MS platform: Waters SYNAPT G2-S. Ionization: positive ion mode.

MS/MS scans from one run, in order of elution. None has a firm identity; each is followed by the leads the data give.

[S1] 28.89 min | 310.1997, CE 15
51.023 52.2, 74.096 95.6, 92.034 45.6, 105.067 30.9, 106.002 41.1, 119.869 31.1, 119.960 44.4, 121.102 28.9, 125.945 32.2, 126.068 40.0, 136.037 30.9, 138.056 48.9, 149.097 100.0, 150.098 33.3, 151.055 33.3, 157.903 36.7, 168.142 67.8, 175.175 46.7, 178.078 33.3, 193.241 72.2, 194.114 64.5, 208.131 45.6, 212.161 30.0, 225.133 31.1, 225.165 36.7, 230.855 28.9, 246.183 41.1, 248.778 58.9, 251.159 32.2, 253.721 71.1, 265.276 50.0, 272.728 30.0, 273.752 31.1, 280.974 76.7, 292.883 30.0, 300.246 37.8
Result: Best ion formula, uncertain: C17H28NO4+. This scan alone may not settle the call. Some main peaks are unassigned, so the spectrum may be mixed.

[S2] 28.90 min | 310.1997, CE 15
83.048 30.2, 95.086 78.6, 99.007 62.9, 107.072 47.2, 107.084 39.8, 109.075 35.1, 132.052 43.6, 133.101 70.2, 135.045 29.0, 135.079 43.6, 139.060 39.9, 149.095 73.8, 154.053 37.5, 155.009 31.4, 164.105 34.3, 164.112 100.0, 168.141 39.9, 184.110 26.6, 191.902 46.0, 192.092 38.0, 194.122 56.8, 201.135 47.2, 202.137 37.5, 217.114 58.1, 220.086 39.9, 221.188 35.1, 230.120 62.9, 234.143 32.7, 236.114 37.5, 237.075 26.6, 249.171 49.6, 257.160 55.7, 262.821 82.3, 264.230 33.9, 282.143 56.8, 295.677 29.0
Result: Best ion formula, uncertain: C17H28NO4+. This scan alone may not settle the call. Some main peaks are unassigned, so the spectrum may be mixed.

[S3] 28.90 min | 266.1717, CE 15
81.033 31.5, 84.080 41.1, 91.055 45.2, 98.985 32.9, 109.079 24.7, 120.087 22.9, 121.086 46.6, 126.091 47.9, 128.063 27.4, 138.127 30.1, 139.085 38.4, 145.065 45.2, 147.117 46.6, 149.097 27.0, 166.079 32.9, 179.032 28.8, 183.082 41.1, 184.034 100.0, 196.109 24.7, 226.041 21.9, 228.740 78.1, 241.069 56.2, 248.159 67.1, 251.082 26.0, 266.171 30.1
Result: Neutral losses: H2O to 248.159. Fragments with one fitting formula: 84.080 C5H10N+. Often a marker: 84.080 (lysine or pipecolate immonium); isomers are possible.

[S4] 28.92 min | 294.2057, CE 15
79.056 20.2, 92.056 13.0, 93.071 15.7 C7H9+, 103.018 14.8, 105.071 93.2 C8H9+, 115.056 13.0, 120.090 13.8, 122.057 34.5, 127.056 17.9, 155.086 19.7 C12H11+, 160.089 35.9, 161.061 13.0, 161.095 31.9 C11H13O+, 164.071 100.0 C9H10NO2+, 164.108 25.1 C10H14NO+, 165.055 17.9 C9H9O3+, 165.072 43.9, 173.099 29.1, 175.112 21.5 C12H15O+, 175.144 14.3, 178.121 13.5 C11H16NO+, 191.146 20.6, 193.142 15.7, 196.134 14.3 C11H18NO2+ (C6H10O lost), 202.126 19.7, 206.114 14.8 C12H16NO2+ (C5H12O lost), 218.165 19.3, 220.130 21.5 C13H18NO2+ (C4H10O lost), 224.153 17.9, 236.163 17.5 C14H22NO2+ (C3H6O lost), 239.179 14.8, 248.168 15.2, 255.125 18.8, 256.206 20.2, 277.719 20.6, 294.204 71.1 C17H28NO3+ (precursor)
Result: Best ion formula, uncertain: C17H28NO3+.

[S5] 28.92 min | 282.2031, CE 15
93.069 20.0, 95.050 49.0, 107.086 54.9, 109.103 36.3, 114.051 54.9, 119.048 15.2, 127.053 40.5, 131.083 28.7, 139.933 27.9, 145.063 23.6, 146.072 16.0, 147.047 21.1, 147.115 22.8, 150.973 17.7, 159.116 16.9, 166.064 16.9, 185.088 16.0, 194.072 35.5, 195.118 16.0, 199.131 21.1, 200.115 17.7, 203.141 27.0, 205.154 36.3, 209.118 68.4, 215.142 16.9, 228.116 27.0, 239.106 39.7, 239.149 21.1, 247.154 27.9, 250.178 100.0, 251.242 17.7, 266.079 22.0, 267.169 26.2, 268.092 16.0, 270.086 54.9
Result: Neutral losses: CH4O to 250.178. Fragments with one fitting formula: 107.086 C8H11+. Candidate ion formulas, none certain: C16H28NO3+, score 0.16.

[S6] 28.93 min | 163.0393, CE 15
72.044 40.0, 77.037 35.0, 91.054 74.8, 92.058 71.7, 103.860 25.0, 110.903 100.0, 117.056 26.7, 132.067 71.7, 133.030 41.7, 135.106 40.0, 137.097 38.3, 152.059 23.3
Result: Best ion formula, uncertain: C9H7O3+. This scan alone may not settle the call. Some main peaks are unassigned, so the spectrum may be mixed.

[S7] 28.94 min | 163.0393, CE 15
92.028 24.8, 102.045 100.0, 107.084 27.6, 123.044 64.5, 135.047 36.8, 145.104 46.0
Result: Best ion formula, uncertain: C9H7O3+. This scan alone may not settle the call.

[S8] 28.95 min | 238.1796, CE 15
81.070 7.9 C6H9+, 83.086 10.0 C6H11+, 93.072 6.5, 96.089 6.5, 105.031 6.5, 106.030 9.0 C6H4NO+, 107.050 8.6 C7H7O+, 108.046 4.8, 109.032 7.9, 110.033 8.5, 111.062 10.3, 115.055 19.6 C9H7+, 125.092 10.3, 125.926 5.4, 126.055 100.0 C6H8NO2+, 127.056 4.8, 133.103 31.7, 152.130 6.5, 162.136 5.5, 163.196 5.5, 167.074 6.9, 168.088 6.5, 169.922 7.2, 181.083 6.5, 183.115 6.5, 208.180 9.0, 238.176 17.2 C14H24NO2+ (precursor)
Result: Best ion formula, uncertain: C14H24NO2+.

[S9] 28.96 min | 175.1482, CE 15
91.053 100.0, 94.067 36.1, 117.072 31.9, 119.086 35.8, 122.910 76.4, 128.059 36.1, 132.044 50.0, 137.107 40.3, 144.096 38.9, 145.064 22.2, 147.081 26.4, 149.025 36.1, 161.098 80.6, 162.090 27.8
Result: Best ion formula, uncertain: C13H19+. The call may need more than this one scan. Some main peaks are unassigned, so the spectrum may be mixed.

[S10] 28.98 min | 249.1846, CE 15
83.048 20.1 C5H7O+, 93.069 30.2 C7H9+, 105.073 26.4, 107.086 23.3 C8H11+, 109.089 32.6, 111.079 58.2 C7H11O+, 122.072 33.3, 128.064 38.8, 129.072 34.9, 133.100 100.0 C10H13+, 136.116 26.4, 136.123 23.3, 145.101 38.8 C11H13+, 147.114 53.5, 148.129 22.5, 161.095 43.3 C11H13O+ (C5H12O lost), 161.100 19.8, 164.098 34.1, 167.881 18.6, 171.117 89.2 C13H15+ (C3H10O2 lost), 173.131 20.2 C13H17+ (C3H8O2 lost), 175.111 96.1 C12H15O+ (C4H10O lost), 176.115 24.8, 177.123 17.8, 181.093 31.0, 181.107 21.7, 189.021 25.6, 189.126 23.8 C13H17O+ (C3H8O lost), 189.131 17.2, 193.101 27.9, 193.127 20.2, 205.081 23.2, 207.118 35.7, 231.163 27.9, 231.174 69.8 C16H23O+ (H2O lost), 233.070 17.8
Result: Best ion formula, uncertain: C16H25O2+.

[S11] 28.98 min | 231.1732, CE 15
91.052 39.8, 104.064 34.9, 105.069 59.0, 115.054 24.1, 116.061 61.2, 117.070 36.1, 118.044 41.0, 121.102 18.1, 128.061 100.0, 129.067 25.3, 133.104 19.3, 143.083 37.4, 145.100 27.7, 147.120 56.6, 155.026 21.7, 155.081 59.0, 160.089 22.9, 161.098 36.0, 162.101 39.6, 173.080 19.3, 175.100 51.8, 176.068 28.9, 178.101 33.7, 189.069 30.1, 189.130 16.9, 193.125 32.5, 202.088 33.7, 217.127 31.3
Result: Best ion formula, uncertain: C16H23O+. This ion alone may not settle the call. Some main peaks are unassigned, so the spectrum may be mixed.

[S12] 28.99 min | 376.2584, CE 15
79.054 2.5 C6H7+, 80.051 2.8 C5H6N+, 97.078 6.4, 100.109 2.4, 111.044 3.1 C6H7O2+, 121.066 2.2, 125.072 2.9 C6H9N2O+, 126.058 4.0, 131.094 3.5, 163.060 3.4, 165.093 3.4, 175.148 2.4 C13H19+, 191.115 4.3, 191.122 6.3, 208.147 4.5, 209.130 8.5, 210.134 3.1, 218.130 5.7, 218.178 2.6, 219.112 3.9 C12H15N2O2+, 234.929 4.4, 275.178 16.7, 276.179 8.2, 278.247 4.1 C18H32NO+ (C3H2N2O2 lost), 292.200 32.0 C16H26N3O2+ (C5H8O lost), 292.206 10.9, 293.185 14.7 C16H25N2O3+ (C5H9N lost), 301.113 3.5, 302.149 2.8, 302.185 23.5 C17H24N3O2+ (C4H10O lost), 303.186 9.1, 343.225 8.2, 358.238 2.5, 359.255 3.8, 362.275 2.5, 376.258 100.0 C21H34N3O3+ (precursor)
Result: [M+H]+ of C21H33N3O3; best candidate, uncertain: CC(C)(C)C(=O)Nc1cc(NC(=O)C(C)(C)C)cc(NC(=O)C(C)(C)C)c1. Class: Benzene and substituted derivatives. This scan alone may not settle the call.
Chance of each structure for C21H33N3O3 [M+H]+: CC(C)(C)C(=O)Nc1cc(NC(=O)C(C)(C)C)cc(NC(=O)C(C)(C)C)c1, p=0.65; not listed, p=0.35

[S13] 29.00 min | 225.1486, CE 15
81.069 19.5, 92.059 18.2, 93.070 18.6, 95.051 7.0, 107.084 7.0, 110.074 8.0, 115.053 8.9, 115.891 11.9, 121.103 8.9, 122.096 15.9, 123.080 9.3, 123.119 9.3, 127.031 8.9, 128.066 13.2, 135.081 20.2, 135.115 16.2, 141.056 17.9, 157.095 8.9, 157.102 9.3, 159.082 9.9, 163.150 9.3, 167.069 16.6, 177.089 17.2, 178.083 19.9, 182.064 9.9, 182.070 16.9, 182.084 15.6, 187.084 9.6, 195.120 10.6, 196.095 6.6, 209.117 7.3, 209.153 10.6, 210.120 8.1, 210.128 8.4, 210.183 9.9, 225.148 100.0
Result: Best ion formula, uncertain: C13H21O3+.

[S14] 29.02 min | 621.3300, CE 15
98.985 4.2 H4O4P+, 142.085 7.8 C7H12NO2+, 261.124 20.9, 261.130 23.2, 262.122 5.7, 269.295 4.0 C17H37N2+, 304.946 3.1, 340.266 3.3, 359.093 3.1, 416.698 3.1, 428.982 4.4, 457.495 3.2, 523.352 100.0 C29H51N2O4S+ (H3PO4 lost), 524.354 18.9, 524.364 10.3, 524.597 4.2, 525.353 8.6, 621.321 3.1
Result: Tentatively CCCCCC=CCC=CCCCCCCCC(=O)SCCNC(=O)CCNC(=O)C(O)C(C)(C)COP(=O)(O)O or a related isomer (C29H53N2O8PS, [M+H]+). Class: Carboxylic acids and derivatives.
Chance of each structure for C29H53N2O8PS [M+H]+: CCCCCC=CCC=CCCCCCCCC(=O)SCCNC(=O)CCNC(=O)C(O)C(C)(C)COP(=O)(O)O, p=0.66; not listed, p=0.34

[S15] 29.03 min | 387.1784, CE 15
79.053 3.5, 103.054 7.0 C8H7+, 105.070 100.0 C8H9+, 106.073 7.6, 275.122 3.1, 284.256 4.1
Result: [M+H]+ of C22H26O6; best candidate, uncertain: Cc1ccc(C2OC3COC(c4ccc(C)cc4)OC3C(C(O)CO)O2)cc1.
Chance of each structure for C22H26O6 [M+H]+: Cc1ccc(C2OC3COC(c4ccc(C)cc4)OC3C(C(O)CO)O2)cc1, p=0.56; not listed, p=0.44

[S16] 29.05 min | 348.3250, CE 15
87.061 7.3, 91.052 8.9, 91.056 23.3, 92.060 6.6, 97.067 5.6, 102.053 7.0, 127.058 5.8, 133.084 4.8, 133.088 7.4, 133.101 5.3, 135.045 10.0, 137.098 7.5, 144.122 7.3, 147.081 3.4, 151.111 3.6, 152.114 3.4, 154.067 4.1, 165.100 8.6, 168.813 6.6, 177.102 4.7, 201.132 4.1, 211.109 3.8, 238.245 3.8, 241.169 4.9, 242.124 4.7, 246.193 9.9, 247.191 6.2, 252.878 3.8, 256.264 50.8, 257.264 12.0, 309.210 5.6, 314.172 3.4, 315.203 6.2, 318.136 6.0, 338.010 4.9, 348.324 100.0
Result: Best ion formula, uncertain: C23H42NO+. The call may need more than this one scan.
